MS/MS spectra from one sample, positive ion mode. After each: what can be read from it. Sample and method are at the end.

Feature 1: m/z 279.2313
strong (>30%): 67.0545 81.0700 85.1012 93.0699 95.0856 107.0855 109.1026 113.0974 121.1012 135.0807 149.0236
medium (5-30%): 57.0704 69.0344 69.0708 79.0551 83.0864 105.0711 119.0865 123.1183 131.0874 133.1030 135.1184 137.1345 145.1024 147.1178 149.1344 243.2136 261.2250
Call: Small ions: 147.1178 C11H15+, 121.1012 C9H13+, 119.0865 C9H11+, 107.0855 C8H11+, 105.0711 C8H9+, 95.0856 C7H11+, 93.0699 C7H9+, 85.1012 C6H13+, 83.0864 C6H11+, 81.0700 C6H9+, 79.0551 C6H7+, 69.0708 C5H9+, 69.0344 C4H5O+, 67.0545 C5H7+, 57.0704 C4H9+. Ranked ion formulas (unconfirmed): C18H31O2+ 0.46. RT = 4.8 min

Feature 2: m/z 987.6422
strong (>30%): 104.1070 [C5H14NO+] 184.0735 [C5H15NO4P+]
medium (5-30%): 86.0965 [C5H12N+] 105.1102 185.0770 476.3139 494.3246 495.3279
weak (<5%): 60.0812 [C3H10N+] 124.9999 [C2H6O4P+]
Call: Best ion formula, uncertain: C48H97N2O14P2+. Class: Glycerophospholipids. RT = 5.0 min

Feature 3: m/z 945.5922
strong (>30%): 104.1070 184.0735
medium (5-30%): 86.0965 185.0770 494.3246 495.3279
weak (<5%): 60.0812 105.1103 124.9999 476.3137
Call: Small ions: 104.1070 C5H14NO+, 86.0965 C5H12N+. Possible markers: 104.1070 (choline). RT = 5.0 min

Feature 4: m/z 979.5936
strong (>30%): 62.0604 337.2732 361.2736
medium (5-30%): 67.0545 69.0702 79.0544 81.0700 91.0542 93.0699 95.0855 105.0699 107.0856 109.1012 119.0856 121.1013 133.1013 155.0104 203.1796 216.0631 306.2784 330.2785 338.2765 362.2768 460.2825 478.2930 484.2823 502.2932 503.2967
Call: Small ions: 133.1013 C10H13+, 121.1013 C9H13+, 119.0856 C9H11+, 109.1012 C8H13+, 107.0856 C8H11+, 105.0699 C8H9+, 95.0855 C7H11+, 93.0699 C7H9+, 91.0542 C7H7+, 81.0700 C6H9+, 79.0544 C6H7+, 69.0702 C5H9+, 67.0545 C5H7+, 62.0604 C2H8NO+. RT = 5.1 min

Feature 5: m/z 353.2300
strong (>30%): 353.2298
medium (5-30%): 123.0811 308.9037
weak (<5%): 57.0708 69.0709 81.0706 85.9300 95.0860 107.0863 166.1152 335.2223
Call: Small ions: 123.0811 C8H11O+, 107.0863 C8H11+, 95.0860 C7H11+, 81.0706 C6H9+, 69.0709 C5H9+, 57.0708 C4H9+. RT = 4.3 min

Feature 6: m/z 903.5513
strong (>30%): 311.2573 [C19H35O3+]
medium (5-30%): 62.0605 [C2H8NO+] 155.0105 [C3H8O5P+] 280.2628 [C18H34NO+] 312.2606 434.2668 452.2774 453.2807
weak (<5%): 69.0702 81.0700 83.0857 95.0855 97.1012 121.1013 135.1170 216.0633 237.2210 391.2242 435.2705
Call: Best ion formula, uncertain: C42H85N2O14P2+. Class: Glycerophospholipids. RT = 5.0 min

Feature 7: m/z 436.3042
strong (>30%): 377.2300 [C20H34NaO5+ loss of C3H9N]
medium (5-30%): 81.0708 [C6H9+] 85.0285 [C4H5O2+] 107.0117 283.2269 [C17H31O3+] 297.2418 378.2339
weak (<5%): 60.0817 [C3H10N+] 67.0551 69.0706 83.0861 93.0707 95.0865 [C7H11+] 109.1025 110.0722 121.1021 155.0126 377.1862 379.2439
Call: Probably CAR 16:1;O, C23H43NO5, as [M+Na]+. Another ion of the same compound would help confirm this. RT = 4.8 min

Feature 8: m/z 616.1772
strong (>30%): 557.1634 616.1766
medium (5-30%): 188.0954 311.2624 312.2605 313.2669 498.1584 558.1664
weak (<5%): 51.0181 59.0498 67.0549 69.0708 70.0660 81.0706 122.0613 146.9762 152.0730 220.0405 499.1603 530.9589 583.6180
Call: Small ions: 122.0613 C7H8NO+, 81.0706 C6H9+. RT = 4.9 min

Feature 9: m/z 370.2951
strong (>30%): 85.0285 [C4H5O2+] 370.2951 [C21H40NO4+ (precursor)]
medium (5-30%): 60.0812 [C3H10N+] 86.0317
weak (<5%): 144.1020 209.1900 311.2207
Call: Likely formula C21H40NO4 ([M]+, ion C21H40NO4+). Class: Fatty Acyls. RT = 4.8 min

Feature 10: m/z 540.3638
strong (>30%): 104.1070 [C5H14NO+] 184.0735 [C5H15NO4P+]
medium (5-30%): 86.0965 [C5H12N+] 125.0002 [C2H6O4P+] 185.0774 339.2881 [C21H39O3+] 540.3672 [C26H55NO8P+ (precursor)]
weak (<5%): 60.0811 88.0395 105.1103 106.0499 155.0103 522.3534 [C26H53NO7P+ loss of H2O] 523.3531
Call: Likely formula C26H54NO8P ([M+H]+, ion C26H55NO8P+). RT = 4.8 min

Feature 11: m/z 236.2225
strong (>30%): 57.0704 [C4H9+ from *CCCC] 89.0598 101.0962 [C6H13O+ from *CCOCCCC] 145.1225 219.1992
medium (5-30%): 55.0548 [C4H7+] 73.0652 [C4H9O+ from *OCCCC] 81.0709 [C6H9+] 83.0857 [C6H11+] 90.0631 95.0856 [C7H11+] 107.0704 [C4H11O3+] 121.1028 163.1329 [C8H19O3+ from *OCCOCCOCCCC]
weak (<5%): 59.0500 67.0551 93.0709 [C7H9+] 102.1006 107.0856 [C8H11+] 119.0870 135.0822 135.1190 146.1277 161.1331 201.1672 217.1983 219.1764 220.2019
Call: [M+NH4]+ of C12H26O3, probably 1-[2-(2-butoxyethoxy)ethoxy]butane, CCCCOCCOCCOCCCC. Class: Organooxygen compounds. RT = 5.0 min.
Ranked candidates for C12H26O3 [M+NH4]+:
  1-[2-(2-butoxyethoxy)ethoxy]butane, CCCCOCCOCCOCCCC 0.75
  none of these 0.25

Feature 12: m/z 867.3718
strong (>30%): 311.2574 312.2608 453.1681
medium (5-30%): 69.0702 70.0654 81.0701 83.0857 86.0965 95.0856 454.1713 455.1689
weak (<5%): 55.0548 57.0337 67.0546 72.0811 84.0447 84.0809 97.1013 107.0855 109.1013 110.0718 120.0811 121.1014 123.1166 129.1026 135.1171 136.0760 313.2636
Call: Small ions: 95.0856 C7H11+, 86.0965 C5H12N+, 83.0857 C6H11+, 81.0701 C6H9+, 70.0654 C4H8N+, 69.0702 C5H9+. RT = 4.9 min

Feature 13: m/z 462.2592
strong (>30%): 104.1071 [C5H14NO+] 403.1859 [C17H33NaO7P+ loss of C3H9N]
medium (5-30%): 86.0974 [C5H12N+] 146.9819 [C2H5NaO4P+] 184.0764 [C12H10NO+] 257.2156 [C18H27N+•] 404.1896 462.2600 [C20H42NNaO7P+ (precursor)]
weak (<5%): 105.1117 417.1671
Call: Probably LPC 12:0, C20H42NO7P, as [M+Na]+. RT = 4.4 min

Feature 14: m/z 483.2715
strong (>30%): 311.2574 [C19H35O3+]
medium (5-30%): 67.0546 [C5H7+] 69.0702 [C5H9+] 81.0700 [C6H9+] 83.0856 [C6H11+] 95.0855 [C7H11+] 97.1012 [C7H13+] 98.9842 [H4O4P+] 121.1013 [C9H13+] 135.1171 [C10H15+] 155.0105 [C3H8O5P+] 312.2607
weak (<5%): 55.0548 57.0340 57.0704 71.0859 79.0544 93.0699 107.0856 109.1013 [C8H13+] 111.1169 123.1169 149.1326 173.0212 219.2108 237.2213 313.2640 447.2516 [C22H40O7P+ loss of 2 H2O]
Call: A weak lead: LPG 16:1, C22H43O9P, [M+H]+. RT = 5.2 min

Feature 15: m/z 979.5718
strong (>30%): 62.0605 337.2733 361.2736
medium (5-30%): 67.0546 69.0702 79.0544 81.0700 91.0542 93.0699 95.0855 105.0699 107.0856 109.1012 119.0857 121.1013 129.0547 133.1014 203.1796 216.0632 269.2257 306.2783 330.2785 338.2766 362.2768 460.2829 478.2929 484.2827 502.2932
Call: Small ions: 133.1014 C10H13+, 121.1013 C9H13+, 119.0857 C9H11+, 109.1012 C8H13+, 107.0856 C8H11+, 105.0699 C8H9+, 95.0855 C7H11+, 93.0699 C7H9+, 91.0542 C7H7+, 81.0700 C6H9+, 79.0544 C6H7+, 69.0702 C5H9+, 67.0546 C5H7+, 62.0605 C2H8NO+. RT = 5.1 min

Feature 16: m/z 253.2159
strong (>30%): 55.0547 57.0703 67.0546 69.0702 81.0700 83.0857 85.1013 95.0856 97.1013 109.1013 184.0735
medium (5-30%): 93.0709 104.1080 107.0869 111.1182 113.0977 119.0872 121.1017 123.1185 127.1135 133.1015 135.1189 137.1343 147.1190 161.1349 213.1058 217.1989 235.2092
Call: Small ions: 121.1017 C9H13+, 109.1013 C8H13+, 97.1013 C7H13+, 95.0856 C7H11+, 93.0709 C7H9+, 85.1013 C6H13+, 83.0857 C6H11+, 81.0700 C6H9+, 69.0702 C5H9+, 67.0546 C5H7+, 57.0703 C4H9+, 55.0547 C4H7+. RT = 4.7 min

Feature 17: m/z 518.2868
strong (>30%): 62.0605 [C2H8NO+] 81.0709 [C6H9+] 93.0710 [C7H9+] 117.0714 131.0859 [C10H11+] 201.1674 267.2103 285.2207 [C20H29O+] 359.2586 [C23H35O3+]
medium (5-30%): 67.0551 [C5H7+] 79.0551 [C6H7+] 91.0550 [C7H7+] 95.0862 [C7H11+] 98.9852 [H4O4P+] 105.0708 [C8H9+] 107.0863 [C8H11+] 119.0871 129.0557 [C6H9O3+] 140.0696 145.1033 157.1028 159.1185 169.1031 171.1181 [C13H15+] 173.1350 243.2141 257.2300 360.2658 [C19H39NO3P+]
Call: Probably LPE 20:4;O, C25H44NO8P, as [M+H]+. RT = 4.6 min

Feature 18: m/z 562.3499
strong (>30%): 104.1071 [C5H14NO+] 184.0737 [C5H15NO4P+]
medium (5-30%): 86.0965 [C5H12N+] 125.0001 [C2H6O4P+] 185.0771 544.3401 [C28H51NO7P+ loss of H2O]
weak (<5%): 60.0817 [C3H10N+] 105.1118 545.3566
Call: Probably PC 20:2, C28H52NO8P, as [M+H]+. RT = 4.7 min

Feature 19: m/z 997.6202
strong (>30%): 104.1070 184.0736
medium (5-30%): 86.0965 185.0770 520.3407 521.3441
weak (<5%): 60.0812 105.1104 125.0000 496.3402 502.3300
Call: Small ions: 104.1070 C5H14NO+, 86.0965 C5H12N+. Possible markers: 104.1070 (choline). RT = 5.1 min

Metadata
Source: Mus musculus
Instrument: Q-Exactive
Preparation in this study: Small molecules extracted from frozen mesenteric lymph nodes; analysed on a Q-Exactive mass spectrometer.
Sample: medium: high-fat diet; material: mesenteric lymph node; genotype: LDLR knockout
Dataset: Mouse Mesenteric Lymph Node Metabolites
MassIVE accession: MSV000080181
